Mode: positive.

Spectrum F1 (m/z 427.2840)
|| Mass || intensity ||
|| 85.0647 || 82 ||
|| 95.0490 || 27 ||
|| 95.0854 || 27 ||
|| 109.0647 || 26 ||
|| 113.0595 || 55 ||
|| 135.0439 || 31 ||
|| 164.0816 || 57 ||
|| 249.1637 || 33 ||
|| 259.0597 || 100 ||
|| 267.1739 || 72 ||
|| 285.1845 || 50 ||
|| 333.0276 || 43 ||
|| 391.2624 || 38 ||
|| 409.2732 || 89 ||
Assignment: Composition C27H39O4+; not identified further. This ion alone may not settle the call. It comes off at 269 s.
Assigned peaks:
m/z 409.2732 C27H37O3+ (H2O lost)
m/z 391.2624 C27H35O2+ (2 H2O lost)
m/z 285.1845 C19H25O2+ (C8H14O2 lost)
m/z 267.1739 C19H23O+ (C8H16O3 lost)
m/z 249.1637 C19H21+ (C8H18O4 lost)
m/z 135.0439 C8H7O2+
m/z 113.0595 C6H9O2+
m/z 109.0647 C7H9O+
m/z 95.0854 C7H11+
m/z 95.0490 C6H7O+
m/z 85.0647 C5H9O+

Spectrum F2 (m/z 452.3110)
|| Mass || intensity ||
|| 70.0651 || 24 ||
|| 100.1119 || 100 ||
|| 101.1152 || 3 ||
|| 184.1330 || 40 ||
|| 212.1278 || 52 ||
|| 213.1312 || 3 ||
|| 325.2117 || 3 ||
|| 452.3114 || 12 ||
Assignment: C24H42N3O5+; most likely C24H41N3O5 as [M+H]+. No structure assigned. Likely class: Peptidomimetics. It comes off at 271 s.
Assigned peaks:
m/z 452.3114 C24H42N3O5+ (precursor)
m/z 212.1278 C11H18NO3+
m/z 184.1330 C10H18NO2+
m/z 100.1119 C6H14N+
m/z 70.0651 C4H8N+

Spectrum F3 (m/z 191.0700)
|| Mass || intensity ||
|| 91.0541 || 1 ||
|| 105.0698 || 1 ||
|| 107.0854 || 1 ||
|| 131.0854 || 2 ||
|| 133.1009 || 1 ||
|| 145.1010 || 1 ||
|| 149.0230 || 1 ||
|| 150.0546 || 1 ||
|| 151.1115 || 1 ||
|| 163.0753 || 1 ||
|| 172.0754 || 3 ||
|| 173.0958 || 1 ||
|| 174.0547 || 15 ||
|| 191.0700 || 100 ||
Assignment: Best ion formula, uncertain: C11H11O3+. A better scan would help confirm this. It comes off at 273 s.

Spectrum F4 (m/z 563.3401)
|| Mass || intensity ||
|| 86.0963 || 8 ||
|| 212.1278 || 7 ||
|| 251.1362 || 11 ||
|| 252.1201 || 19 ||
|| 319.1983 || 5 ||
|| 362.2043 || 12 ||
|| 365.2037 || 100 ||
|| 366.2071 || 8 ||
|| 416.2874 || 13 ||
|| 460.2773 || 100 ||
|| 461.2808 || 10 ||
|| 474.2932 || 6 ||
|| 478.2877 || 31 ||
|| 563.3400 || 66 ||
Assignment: C27H48N4NaO7+; most likely C27H48N4O7 as [M+Na]+. No structure assigned. It comes off at 274 s.
Assigned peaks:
m/z 563.3400 C27H48N4NaO7+ (precursor)
m/z 478.2877 C23H41N3NaO6+ (C4H7NO lost)
m/z 474.2932 C24H41N3NaO5+ (C3H7NO2 lost)
m/z 460.2773 C23H39N3NaO5+ (C4H9NO2 lost)
m/z 416.2874 C22H39N3NaO3+ (C5H9NO4 lost)
m/z 362.2043 C17H29N3NaO4+
m/z 252.1201 C11H19NNaO4+
m/z 251.1362 C11H20N2NaO3+
m/z 212.1278 C11H18NO3+
m/z 86.0963 C5H12N+

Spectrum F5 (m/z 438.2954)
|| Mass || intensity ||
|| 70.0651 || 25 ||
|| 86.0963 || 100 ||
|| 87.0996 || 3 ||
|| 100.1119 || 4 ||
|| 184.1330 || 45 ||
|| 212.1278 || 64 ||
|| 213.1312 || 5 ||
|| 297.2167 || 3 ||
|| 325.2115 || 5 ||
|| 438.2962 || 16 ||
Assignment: C23H40N3O5+; most likely C23H39N3O5 as [M+H]+. No structure assigned. Likely class: Peptidomimetics. It comes off at 274 s.
Assigned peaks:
m/z 438.2962 C23H40N3O5+ (precursor)
m/z 325.2115 C17H29N2O4+ (C6H11NO lost)
m/z 212.1278 C11H18NO3+
m/z 184.1330 C10H18NO2+
m/z 100.1119 C6H14N+
m/z 86.0963 C5H12N+
m/z 70.0651 C4H8N+

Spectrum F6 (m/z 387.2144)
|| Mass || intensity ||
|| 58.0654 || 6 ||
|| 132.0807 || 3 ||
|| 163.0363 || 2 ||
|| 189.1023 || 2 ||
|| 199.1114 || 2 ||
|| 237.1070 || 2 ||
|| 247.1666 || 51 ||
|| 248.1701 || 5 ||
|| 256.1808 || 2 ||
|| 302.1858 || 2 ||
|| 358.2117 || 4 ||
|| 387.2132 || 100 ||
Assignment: C21H32NaO5+; most likely C21H32O5 as [M+Na]+. No structure assigned. It comes off at 276 s.
Ranked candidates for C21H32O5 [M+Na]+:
14% Talarolutin B, CC1CC(=O)C2=C(O1)OC1(C)CCC3C(C)(C)C(O)CC(O)C3(C)C1C2
3% Tricycloalternarene 6a, CC(CCC(O)C(C)(C)O)C1=CCC2(C)OC3=C(CC12)C(=O)CCC3O
3% Tricycloalternarene 6b, CC(CCC(O)C(C)(C)O)C1=CCC2(C)OC3=C(CC12)C(=O)C(O)CC3
80% not listed
Assigned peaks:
m/z 387.2132 C21H32NaO5+ (precursor)
m/z 247.1666 C14H24NaO2+ (C7H8O3 lost)
m/z 163.0363 C7H8NaO3+

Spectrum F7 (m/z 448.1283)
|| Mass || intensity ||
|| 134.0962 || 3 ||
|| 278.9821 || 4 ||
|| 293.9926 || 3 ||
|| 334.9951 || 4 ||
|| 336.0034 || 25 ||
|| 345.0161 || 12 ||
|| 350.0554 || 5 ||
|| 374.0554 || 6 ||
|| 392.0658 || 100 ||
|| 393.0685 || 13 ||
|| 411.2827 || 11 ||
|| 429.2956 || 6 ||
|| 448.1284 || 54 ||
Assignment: Reads as metal adduct ion. It comes off at 277 s.

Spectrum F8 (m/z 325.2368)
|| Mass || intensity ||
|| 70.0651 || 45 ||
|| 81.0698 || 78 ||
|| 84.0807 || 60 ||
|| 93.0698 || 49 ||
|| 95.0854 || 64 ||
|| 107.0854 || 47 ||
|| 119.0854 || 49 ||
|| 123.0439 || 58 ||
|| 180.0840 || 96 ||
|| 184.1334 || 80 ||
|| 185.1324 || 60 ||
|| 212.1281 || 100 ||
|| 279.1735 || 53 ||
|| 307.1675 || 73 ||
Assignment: Fragments with one fitting formula: 123.0439 C7H7O2+, 119.0854 C9H11+, 107.0854 C8H11+, 95.0854 C7H11+, 93.0698 C7H9+, 84.0807 C5H10N+, 81.0698 C6H9+, 70.0651 C4H8N+. Often a marker: 84.0807 (lysine or pipecolate immonium), 70.0651 (proline immonium); isomers are possible. Formula: undetermined. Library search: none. It comes off at 279 s.

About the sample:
Instrument: Q Exactive
Study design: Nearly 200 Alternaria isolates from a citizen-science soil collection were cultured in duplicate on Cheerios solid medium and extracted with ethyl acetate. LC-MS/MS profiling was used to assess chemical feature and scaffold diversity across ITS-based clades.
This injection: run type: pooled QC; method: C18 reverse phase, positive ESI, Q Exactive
Study: Chemical and Genetic Fungal Diversity
Repository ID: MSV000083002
